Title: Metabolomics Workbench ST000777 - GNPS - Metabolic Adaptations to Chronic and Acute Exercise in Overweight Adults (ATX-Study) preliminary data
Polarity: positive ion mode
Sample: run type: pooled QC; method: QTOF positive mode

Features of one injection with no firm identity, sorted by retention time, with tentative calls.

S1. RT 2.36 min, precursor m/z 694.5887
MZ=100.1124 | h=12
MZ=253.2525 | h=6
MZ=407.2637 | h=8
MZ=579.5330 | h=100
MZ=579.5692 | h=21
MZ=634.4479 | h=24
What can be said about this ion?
Low-mass fragments fit 100.1124 C6H14N+. Candidate ion formulas, none certain: C42H81NO4P+ (score 0.13, explains 73%). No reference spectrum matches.

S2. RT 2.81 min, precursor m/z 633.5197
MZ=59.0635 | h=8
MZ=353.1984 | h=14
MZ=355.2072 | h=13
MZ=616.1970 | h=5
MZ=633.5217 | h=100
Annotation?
Ion formula probably C38H69N2O5+. Another ion of the same compound would help confirm this.

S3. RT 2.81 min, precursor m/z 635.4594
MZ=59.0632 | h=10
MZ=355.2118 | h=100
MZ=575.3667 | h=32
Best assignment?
Ion formula probably C36H68KO6+. Another ion of the same compound would help confirm this.

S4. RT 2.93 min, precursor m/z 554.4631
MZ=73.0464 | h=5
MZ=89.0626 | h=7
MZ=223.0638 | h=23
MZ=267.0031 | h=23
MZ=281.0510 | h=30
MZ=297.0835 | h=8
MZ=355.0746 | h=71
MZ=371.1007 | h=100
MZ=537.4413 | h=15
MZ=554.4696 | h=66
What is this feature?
Reads as siloxane background ion. Estimated probability 0.95.

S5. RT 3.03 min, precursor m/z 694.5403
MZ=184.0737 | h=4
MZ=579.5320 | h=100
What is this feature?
Ion formula probably C37H77NO8P+.

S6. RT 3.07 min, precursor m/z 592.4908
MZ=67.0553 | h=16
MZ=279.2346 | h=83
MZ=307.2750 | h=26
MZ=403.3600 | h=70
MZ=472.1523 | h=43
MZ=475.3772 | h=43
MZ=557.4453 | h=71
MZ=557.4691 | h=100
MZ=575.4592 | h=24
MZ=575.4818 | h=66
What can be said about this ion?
Low-mass fragments fit 67.0553 C5H7+. No formula scored well. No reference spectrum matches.

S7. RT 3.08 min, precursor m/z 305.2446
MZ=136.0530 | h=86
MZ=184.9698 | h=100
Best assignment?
The ion is C18H34NaO2+. Another ion of the same compound would help confirm this.

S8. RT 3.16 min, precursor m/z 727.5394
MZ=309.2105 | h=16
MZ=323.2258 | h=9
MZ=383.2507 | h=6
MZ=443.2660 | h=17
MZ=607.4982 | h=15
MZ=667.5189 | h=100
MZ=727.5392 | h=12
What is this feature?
Neutral losses: C2H4O2 to 667.5189. Candidate ion formulas, none certain: C38H81O8P2+ (score 0.17, explains 96%). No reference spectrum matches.
